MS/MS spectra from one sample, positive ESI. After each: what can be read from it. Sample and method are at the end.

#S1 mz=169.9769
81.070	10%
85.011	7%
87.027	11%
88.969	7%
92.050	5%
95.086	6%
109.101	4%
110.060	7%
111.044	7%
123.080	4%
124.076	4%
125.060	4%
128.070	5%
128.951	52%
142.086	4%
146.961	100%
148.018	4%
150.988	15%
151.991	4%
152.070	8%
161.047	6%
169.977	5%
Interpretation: Probably not a sample metabolite as such: iron adduct ion, FeC4H6N2O2+. Estimated probability 0.77. Retention 4.0 min.

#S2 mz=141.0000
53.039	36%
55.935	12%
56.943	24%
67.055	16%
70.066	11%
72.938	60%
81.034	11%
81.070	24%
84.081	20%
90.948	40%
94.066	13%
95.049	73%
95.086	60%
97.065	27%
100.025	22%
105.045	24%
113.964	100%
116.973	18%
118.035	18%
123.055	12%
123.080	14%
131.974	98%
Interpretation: Neutral losses: C5H8 to 72.938. Fragments with one fitting formula: 81.034 C5H5O+. No confident formula. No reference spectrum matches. Retention 4.0 min.

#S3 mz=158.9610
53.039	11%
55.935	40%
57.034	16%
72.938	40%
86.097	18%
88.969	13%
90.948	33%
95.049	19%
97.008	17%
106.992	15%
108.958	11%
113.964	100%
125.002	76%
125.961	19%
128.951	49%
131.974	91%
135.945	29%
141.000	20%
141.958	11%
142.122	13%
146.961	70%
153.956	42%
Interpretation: Reads as inorganic or metal-containing ion. Estimated probability 0.80. Retention 4.0 min.

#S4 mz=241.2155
55.055	25% [C4H7+]
57.071	64% [C4H9+]
67.055	32% [C5H7+]
69.071	61% [C5H9+]
71.049	32% [C4H7O+]
71.086	38% [C5H11+]
81.070	64% [C6H9+]
83.086	61% [C6H11+]
85.101	14% [C6H13+]
93.070	15% [C7H9+]
95.086	67% [C7H11+]
97.065	15% [C6H9O+]
97.101	35% [C7H13+]
107.085	26% [C8H11+]
109.101	54% [C8H13+]
121.101	47% [C9H13+]
123.117	34% [C9H15+]
135.117	45%
164.070	100%
196.097	29%
205.195	26% [C15H25+]
241.215	82% [C15H29O2+ (precursor)]
Interpretation: Composition C15H29O2+; not identified further. Estimated probability 0.99. Retention 4.0 min.

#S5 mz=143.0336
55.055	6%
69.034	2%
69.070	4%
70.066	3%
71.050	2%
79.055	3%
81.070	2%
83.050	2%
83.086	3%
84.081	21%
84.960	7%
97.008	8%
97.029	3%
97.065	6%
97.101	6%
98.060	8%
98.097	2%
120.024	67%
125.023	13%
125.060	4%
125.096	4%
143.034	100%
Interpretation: Neutral losses: H2O to 125.023. Fragments with one fitting formula: 125.023 C6H5O3+. No confident formula. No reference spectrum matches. Retention 4.0 min.

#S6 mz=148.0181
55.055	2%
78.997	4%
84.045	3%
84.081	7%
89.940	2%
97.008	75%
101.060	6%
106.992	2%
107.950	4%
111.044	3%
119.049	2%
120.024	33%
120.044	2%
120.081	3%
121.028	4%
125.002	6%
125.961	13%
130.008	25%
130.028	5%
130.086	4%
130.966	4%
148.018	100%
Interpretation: Neutral losses: H2O to 130.008, CO to 120.024. No confident formula. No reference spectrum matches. Retention 4.0 min.

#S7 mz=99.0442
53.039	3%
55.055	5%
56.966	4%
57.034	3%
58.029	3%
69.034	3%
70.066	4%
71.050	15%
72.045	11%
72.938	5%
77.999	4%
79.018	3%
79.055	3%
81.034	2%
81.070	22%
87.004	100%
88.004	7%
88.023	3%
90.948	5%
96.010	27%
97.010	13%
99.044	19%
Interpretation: Tentative composition C5H7O2+. Much of the strong signal is not assigned to this ion. Retention 4.0 min.

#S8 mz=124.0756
53.039	1% [C4H5+]
55.055	2% [C4H7+]
67.055	2% [C5H7+]
68.050	10% [C4H6N+]
69.070	2% [C5H9+]
79.055	4% [C6H7+]
80.050	4% [C5H6N+]
81.070	7% [C6H9+]
82.066	2% [C5H8N+]
83.050	2% [C5H7O+]
95.049	5% [C6H7O+]
95.086	1%
96.045	24% [C5H6NO+]
96.053	5%
96.081	3% [C6H10N+]
97.008	21%
97.029	4%
97.040	1%
97.065	2% [C6H9O+]
107.061	2%
112.039	11%
124.076	100% [C7H10NO+ (precursor)]
Interpretation: C7H10NO+; most likely C7H9NO as [M+H]+. No structure assigned. Estimated probability 0.82. Retention 4.0 min.
Candidates for C7H9NO [M+H]+, with the chance of each: 1-Ethyl-1H-pyrrole-2-carbaldehyde, CCn1cccc1C=O, p=32%; something else, p=68%

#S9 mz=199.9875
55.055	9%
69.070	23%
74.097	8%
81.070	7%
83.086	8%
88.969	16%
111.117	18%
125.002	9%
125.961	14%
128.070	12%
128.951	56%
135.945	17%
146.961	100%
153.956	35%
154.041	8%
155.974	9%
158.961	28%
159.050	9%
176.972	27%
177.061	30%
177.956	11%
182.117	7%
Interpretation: Reads as inorganic or metal-containing ion. Estimated probability 0.80. Retention 4.0 min.

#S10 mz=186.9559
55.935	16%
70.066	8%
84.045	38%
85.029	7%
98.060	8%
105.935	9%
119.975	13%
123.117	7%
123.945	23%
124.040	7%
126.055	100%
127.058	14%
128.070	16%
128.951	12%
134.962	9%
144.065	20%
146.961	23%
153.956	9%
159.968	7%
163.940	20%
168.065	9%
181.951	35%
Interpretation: Probably not a sample metabolite as such: iron adduct ion, FeC4H5NO4+. Estimated probability 0.87. Retention 4.0 min.

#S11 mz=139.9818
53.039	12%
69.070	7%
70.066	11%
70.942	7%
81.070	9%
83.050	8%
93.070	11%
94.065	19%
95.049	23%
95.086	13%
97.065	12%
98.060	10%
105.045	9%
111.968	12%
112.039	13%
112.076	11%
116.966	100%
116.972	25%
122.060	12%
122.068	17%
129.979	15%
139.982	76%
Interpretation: No confident formula. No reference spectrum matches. Retention 4.0 min.

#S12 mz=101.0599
55.019	4% [C3H3O+]
55.055	100% [C4H7+]
56.050	8%
56.965	3%
57.034	5% [C3H5O+]
57.071	4% [C4H9+]
58.066	3%
59.050	40% [C3H7O+]
60.045	28%
72.081	3%
73.029	4%
74.061	5%
74.097	3%
83.050	41% [C5H7O+]
83.086	4%
84.045	3%
84.081	4%
85.029	13% [C4H5O2+]
88.024	3%
89.002	5%
98.007	10%
101.060	46% [C5H9O2+ (precursor)]
Interpretation: [M+H]+ of C5H8O2; best candidate, uncertain: 5-valerolactone, O=C1CCCCO1. Likely class: Lactones. Estimated probability 0.61. Retention 4.0 min.
Candidates for C5H8O2 [M+H]+, with the chance of each: 5-valerolactone, O=C1CCCCO1, p=61%; Gamma-Valerolactone, CC1CCC(=O)O1, p=5%; something else, p=34%

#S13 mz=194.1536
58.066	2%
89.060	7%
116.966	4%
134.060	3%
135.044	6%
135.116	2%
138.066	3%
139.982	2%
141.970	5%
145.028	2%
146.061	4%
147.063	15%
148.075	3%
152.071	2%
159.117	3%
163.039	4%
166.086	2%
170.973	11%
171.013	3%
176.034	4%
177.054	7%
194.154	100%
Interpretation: Tentative composition C12H20NO+. The call may need more than this one scan. Retention 4.0 min.

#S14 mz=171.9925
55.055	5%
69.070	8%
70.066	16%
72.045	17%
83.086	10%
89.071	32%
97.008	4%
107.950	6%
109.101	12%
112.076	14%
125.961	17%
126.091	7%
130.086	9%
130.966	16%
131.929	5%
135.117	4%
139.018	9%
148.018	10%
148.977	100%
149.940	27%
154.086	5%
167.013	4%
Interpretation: No confident formula. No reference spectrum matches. Retention 4.0 min.

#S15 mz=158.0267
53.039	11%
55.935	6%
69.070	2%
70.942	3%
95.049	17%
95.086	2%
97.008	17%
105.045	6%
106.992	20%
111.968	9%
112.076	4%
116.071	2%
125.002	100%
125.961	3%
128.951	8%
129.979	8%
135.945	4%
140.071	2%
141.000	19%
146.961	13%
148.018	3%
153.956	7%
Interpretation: Tentative composition C6H8NO2S+. Much of the strong signal is not assigned to this ion. Retention 4.0 min.

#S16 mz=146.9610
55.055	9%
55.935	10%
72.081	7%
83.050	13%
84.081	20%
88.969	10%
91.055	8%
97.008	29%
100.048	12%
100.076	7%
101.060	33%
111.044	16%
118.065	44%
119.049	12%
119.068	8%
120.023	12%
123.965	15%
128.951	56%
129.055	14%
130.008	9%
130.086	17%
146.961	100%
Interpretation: Neutral losses: H2O to 128.951. No confident formula. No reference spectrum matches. Retention 4.0 min.

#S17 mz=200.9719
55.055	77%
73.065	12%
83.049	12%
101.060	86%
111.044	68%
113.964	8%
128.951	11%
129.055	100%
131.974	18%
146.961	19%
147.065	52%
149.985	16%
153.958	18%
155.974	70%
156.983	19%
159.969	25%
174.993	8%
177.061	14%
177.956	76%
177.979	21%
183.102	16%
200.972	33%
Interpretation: Neutral losses: CO2 to 156.983. No confident formula. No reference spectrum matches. Retention 4.0 min.

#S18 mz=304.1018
60.045	19% [C2H6NO+]
69.070	4% [C5H9+]
70.066	6% [C4H8N+]
71.086	4% [C5H11+]
84.045	29% [C4H6NO+]
93.903	4%
96.045	8% [C5H6NO+]
97.028	4% [C5H5O2+]
98.060	15% [C5H8NO+]
111.117	15% [C8H15+]
113.060	37% [C6H9O2+]
116.071	4% [C5H10NO2+]
126.055	100% [C6H8NO2+]
130.086	4% [C6H12NO2+]
138.055	61% [C7H8NO2+]
144.066	59% [C6H10NO3+]
168.065	7% [C8H10NO3+]
186.076	23% [C8H12NO4+]
208.884	5%
226.893	24%
241.974	4%
253.881	6%
Interpretation: C12H18NO8+; most likely C12H17NO8 as [M+H]+. No structure assigned. Estimated probability 0.78. Retention 4.0 min.

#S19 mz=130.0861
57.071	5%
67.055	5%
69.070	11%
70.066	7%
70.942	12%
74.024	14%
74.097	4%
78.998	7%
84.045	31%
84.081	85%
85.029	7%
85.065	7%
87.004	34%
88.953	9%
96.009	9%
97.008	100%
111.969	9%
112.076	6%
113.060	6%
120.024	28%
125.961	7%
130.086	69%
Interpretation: Composition C6H12NO2+; not identified further. Retention 4.0 min.

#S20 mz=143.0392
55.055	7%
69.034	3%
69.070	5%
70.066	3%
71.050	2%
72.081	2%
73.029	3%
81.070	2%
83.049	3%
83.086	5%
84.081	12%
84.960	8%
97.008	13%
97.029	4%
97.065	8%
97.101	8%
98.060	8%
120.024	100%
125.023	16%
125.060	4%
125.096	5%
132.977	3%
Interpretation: Fragments with one fitting formula: 98.060 C5H8NO+, 97.065 C6H9O+. No confident formula. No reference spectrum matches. Retention 4.0 min.

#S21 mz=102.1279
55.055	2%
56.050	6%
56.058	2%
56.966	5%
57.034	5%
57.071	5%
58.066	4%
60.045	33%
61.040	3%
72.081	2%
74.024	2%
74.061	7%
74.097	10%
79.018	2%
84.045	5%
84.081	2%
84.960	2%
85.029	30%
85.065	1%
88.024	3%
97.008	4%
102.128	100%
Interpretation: C6H16N+; most likely C6H15N as [M+H]+. No structure assigned. Retention 4.0 min.

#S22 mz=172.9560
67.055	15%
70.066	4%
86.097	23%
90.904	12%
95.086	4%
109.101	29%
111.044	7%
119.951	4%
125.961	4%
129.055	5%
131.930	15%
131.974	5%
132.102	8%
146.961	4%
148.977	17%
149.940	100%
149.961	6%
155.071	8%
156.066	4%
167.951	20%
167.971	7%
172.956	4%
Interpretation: No confident formula. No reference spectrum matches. Retention 4.1 min.

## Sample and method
Source: Mus musculus
Treatment: high-fat diet
Title: The effect of Hyperoside in High-fat Fed mus on Metabolism
MassIVE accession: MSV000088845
